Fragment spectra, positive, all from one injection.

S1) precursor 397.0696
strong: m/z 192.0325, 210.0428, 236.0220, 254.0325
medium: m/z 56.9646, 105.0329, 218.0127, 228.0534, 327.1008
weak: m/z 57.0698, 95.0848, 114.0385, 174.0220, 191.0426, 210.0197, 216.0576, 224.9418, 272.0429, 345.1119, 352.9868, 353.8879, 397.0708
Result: No confident formula. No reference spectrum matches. RT = 466 s

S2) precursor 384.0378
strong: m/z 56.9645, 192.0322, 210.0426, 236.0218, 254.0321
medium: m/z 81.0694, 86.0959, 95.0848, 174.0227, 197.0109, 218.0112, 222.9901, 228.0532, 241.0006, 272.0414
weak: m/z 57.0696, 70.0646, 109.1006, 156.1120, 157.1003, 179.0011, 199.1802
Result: Small ions: 95.0848 C7H11+, 86.0959 C5H12N+, 81.0694 C6H9+. Tentative formulas, best first: C16H16ClNO6P+ (score 0.16, explains 86%). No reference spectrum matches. RT = 466 s

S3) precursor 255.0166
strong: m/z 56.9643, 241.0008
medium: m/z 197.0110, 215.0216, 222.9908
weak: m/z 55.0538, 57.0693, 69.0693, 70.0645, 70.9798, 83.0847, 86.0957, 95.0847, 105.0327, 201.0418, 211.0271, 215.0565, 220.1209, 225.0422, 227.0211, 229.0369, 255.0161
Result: Probably not a sample metabolite as such: calcium adduct ion, CaC9H11O6+. Estimated probability 0.67. RT = 467 s

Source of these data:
Organism or sample type: Homo sapiens
Acquired on: Orbitrap Fusion Lumos
Method: C18 HSS T3, positive mode
Material: plasma (NIST RM 8231 suite)
Group: suite 3 material A
Extract: cold ethanol protein precipitation
Data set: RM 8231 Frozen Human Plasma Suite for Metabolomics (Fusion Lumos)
